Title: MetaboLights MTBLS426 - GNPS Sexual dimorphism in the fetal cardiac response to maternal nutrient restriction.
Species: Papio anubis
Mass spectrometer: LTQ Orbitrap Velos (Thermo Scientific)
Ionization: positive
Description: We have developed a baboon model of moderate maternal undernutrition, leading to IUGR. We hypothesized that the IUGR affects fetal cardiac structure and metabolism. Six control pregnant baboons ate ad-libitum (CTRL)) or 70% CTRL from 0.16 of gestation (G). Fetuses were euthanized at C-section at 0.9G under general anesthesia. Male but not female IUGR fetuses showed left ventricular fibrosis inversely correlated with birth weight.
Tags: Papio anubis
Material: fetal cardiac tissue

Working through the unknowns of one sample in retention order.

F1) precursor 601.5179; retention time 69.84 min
93.070	9	C7H9+
95.085	37	C7H11+
97.101	11	C7H13+
107.085	9	C8H11+
109.101	25	C8H13+
121.101	19	C9H13+
123.117	14	C9H15+
135.117	18	C10H15+
137.133	8	C10H17+
149.133	12	C11H17+
163.148	8	C12H19+
263.237	17	C18H31O+
265.253	15	C18H33O+
601.519	100	precursor
Interpretation: Ion C39H69O4+, likely [M+H-H2O]+ of C39H70O5; structure open. Confidence 0.85.

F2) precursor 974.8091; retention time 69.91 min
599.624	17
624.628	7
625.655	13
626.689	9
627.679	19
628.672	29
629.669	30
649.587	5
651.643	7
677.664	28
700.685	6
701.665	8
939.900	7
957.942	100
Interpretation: Ion formula probably C63H106NO6+. What was isolated is the M+2 isotope of that ion.

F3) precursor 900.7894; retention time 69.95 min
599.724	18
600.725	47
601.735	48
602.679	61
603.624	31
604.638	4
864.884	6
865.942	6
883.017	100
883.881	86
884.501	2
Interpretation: Ion formula probably C57H104NO6+. What was isolated is the M+2 isotope of that ion.

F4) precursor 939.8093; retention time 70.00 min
95.085	15	C7H11+
104.107	18	C5H14NO+
121.102	14	C9H13+
165.127	12	C11H17O+
184.073	19	C9H12O4+•
291.232	100	C19H31O2+
589.522	24
641.380	72
659.500	15	C39H67N2O6+
669.484	22
802.528	20
820.538	25
862.552	10
879.617	13
Interpretation: Ion formula probably C59H107N2O6+. This ion alone may not settle the call. Confidence 0.81.

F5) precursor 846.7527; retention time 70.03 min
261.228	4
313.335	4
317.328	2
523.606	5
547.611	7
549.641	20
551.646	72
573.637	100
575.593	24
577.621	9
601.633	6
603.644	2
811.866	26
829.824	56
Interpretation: Ion formula probably C53H100NO6+.

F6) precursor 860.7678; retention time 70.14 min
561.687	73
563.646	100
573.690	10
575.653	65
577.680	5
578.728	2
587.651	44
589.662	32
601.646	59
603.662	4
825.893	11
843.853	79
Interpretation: Ion formula probably C54H102NO6+.

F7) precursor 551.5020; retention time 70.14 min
95.085	49	C7H11+
97.101	16	C7H13+
109.101	36	C8H13+
111.117	6	C8H15+
123.117	21	C9H15+
125.132	4	C9H17+
137.133	11	C10H17+
139.148	1
151.148	4	C11H19+
165.164	3	C12H21+
221.226	6	C16H29+
239.237	27	C16H31O+
495.266	1
551.503	100	precursor
Interpretation: Composition C35H67O4+; not identified further. Class: Glycerolipids. Confidence 1.00.

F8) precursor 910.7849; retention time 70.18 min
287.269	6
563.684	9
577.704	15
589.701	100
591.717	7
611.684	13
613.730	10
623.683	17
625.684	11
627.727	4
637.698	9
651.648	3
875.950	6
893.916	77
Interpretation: Ion formula probably C58H104NO6+.

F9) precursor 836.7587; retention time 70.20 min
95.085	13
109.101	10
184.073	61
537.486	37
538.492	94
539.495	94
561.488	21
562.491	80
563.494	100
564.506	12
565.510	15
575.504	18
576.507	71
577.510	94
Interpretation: Low-mass fragments fit 109.101 C8H13+, 95.085 C7H11+.

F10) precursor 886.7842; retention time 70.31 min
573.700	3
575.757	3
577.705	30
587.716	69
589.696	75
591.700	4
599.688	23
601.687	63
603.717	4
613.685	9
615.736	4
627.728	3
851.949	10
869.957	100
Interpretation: Ion formula probably C56H104NO6+.

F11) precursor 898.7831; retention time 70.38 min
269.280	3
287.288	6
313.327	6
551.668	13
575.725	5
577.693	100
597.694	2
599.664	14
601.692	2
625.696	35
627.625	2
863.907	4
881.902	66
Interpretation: Ion formula probably C57H104NO6+.

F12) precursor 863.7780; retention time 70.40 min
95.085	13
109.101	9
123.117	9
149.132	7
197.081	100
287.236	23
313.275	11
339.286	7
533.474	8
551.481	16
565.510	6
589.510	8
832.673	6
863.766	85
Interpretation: Low-mass fragments fit 149.132 C11H17+, 123.117 C9H15+, 109.101 C8H13+, 95.085 C7H11+.

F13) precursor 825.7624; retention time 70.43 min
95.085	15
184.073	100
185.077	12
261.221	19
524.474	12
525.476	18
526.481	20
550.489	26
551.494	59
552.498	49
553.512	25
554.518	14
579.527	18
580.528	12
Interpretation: Low-mass fragments fit 95.085 C7H11+.

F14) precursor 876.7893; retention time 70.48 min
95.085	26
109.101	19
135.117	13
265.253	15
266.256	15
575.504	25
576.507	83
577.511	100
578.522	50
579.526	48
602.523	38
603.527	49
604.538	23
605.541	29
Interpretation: Ion formula probably C55H104NO6+. What was isolated is the M+2 isotope of that ion.

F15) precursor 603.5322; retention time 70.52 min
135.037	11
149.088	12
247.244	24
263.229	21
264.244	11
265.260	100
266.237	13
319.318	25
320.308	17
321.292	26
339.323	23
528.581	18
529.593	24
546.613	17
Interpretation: Composition C39H71O4+; not identified further. A better scan would help confirm this. Much of the strong signal is not assigned to this ion.

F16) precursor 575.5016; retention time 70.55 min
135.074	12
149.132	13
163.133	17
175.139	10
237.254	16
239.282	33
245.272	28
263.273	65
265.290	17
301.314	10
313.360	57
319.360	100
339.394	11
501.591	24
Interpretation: Ion formula probably C37H67O4+.

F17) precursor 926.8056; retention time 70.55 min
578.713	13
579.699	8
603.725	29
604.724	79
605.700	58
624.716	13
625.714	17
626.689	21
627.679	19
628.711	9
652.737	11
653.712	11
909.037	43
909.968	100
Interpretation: Ion formula probably C59H106NO6+. What was isolated is the M+2 isotope of that ion.

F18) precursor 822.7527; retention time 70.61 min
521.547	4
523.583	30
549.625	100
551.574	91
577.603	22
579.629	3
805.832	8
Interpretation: Ion formula probably C51H100NO6+.

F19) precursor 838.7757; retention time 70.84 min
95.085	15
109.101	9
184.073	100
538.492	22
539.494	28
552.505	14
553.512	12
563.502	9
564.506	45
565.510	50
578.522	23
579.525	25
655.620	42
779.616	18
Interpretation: Low-mass fragments fit 109.101 C8H13+, 95.085 C7H11+.

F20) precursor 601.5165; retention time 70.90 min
93.070	3	C7H9+
95.085	10	C7H11+
97.101	3	C7H13+
107.085	3	C8H11+
109.101	8	C8H13+
121.101	6	C9H13+
123.117	5	C9H15+
135.117	5	C10H15+
149.133	3	C11H17+
163.148	3	C12H19+
263.237	5	C18H31O+
265.253	4	C18H33O+
289.253	4	C20H33O+
601.519	100	precursor
Interpretation: Ion C39H69O4+, likely [M+H-H2O]+ of C39H70O5; structure open. Confidence 0.83.

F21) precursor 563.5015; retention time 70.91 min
95.085	50	C7H11+
97.101	20	C7H13+
109.101	33	C8H13+
111.117	11	C8H15+
121.101	21	C9H13+
123.117	17	C9H15+
135.117	21	C10H15+
137.133	11	C10H17+
149.133	11	C11H17+
151.148	8	C11H19+
239.237	7	C16H31O+
251.237	11	C17H31O+
265.253	8	C18H33O+
563.504	100	precursor
Interpretation: Ion formula probably C36H67O4+.

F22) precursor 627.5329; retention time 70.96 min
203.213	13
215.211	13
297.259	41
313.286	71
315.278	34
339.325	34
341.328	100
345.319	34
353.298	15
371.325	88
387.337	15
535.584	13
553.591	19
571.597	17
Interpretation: Composition C41H71O4+; not identified further. A better scan would help confirm this. Much of the strong signal is not assigned to this ion.

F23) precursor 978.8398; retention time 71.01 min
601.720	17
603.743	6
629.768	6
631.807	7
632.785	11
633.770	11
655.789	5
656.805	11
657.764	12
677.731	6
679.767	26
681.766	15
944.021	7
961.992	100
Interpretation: Composition C63H112NO6+; not identified further. A better scan would help confirm this.

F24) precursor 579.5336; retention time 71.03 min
95.085	63	C7H11+
96.089	4
97.101	24	C7H13+
109.101	42	C8H13+
111.117	12	C8H15+
121.101	5	C9H13+
123.117	25	C9H15+
135.117	5	C10H15+
137.132	12	C10H17+
151.148	5	C11H19+
165.164	4	C12H21+
239.237	16	C16H31O+
267.269	8	C18H35O+
579.533	100	precursor
Interpretation: Ion formula probably C37H71O4+.

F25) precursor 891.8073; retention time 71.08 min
95.085	62	C7H11+
109.101	41	C8H13+
121.101	31	C9H13+
289.252	33	C20H33O+
315.268	100	C22H35O+
579.515	36
590.522	43
591.526	80
592.532	97	C37H70NO4+
593.541	91
594.545	77	C37H72NO4+
602.524	29
603.526	59	C38H69NO4+•
604.530	59	C38H70NO4+
Interpretation: Ion formula probably C55H107N2O6+. Confidence 0.55.

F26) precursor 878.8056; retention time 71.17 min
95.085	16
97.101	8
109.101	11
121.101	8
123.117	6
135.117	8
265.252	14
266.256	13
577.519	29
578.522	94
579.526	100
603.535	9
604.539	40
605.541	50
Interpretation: Ion formula probably C55H106NO6+. What was isolated is the M+2 isotope of that ion.

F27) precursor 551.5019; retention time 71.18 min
95.085	51	C7H11+
97.101	17	C7H13+
99.080	1
109.101	37	C8H13+
111.117	5	C8H15+
123.117	21	C9H15+
125.132	3	C9H17+
137.132	11	C10H17+
151.148	4	C11H19+
165.164	3	C12H21+
179.179	1
221.226	5	C16H29+
239.237	26	C16H31O+
551.503	100	precursor
Interpretation: Composition C35H67O4+; not identified further. Class: Glycerolipids. Confidence 1.00.

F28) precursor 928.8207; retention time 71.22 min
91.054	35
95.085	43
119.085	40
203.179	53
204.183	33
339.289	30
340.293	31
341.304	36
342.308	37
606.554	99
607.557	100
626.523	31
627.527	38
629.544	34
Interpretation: Composition C59H108NO6+; not identified further. Class: Glycerolipids. What was isolated is the M+2 isotope of that ion. Confidence 0.95.

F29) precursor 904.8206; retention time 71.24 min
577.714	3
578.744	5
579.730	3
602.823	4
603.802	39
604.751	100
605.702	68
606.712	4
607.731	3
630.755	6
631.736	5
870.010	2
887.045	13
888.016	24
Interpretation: Ion formula probably C57H108NO6+. What was isolated is the M+2 isotope of that ion.
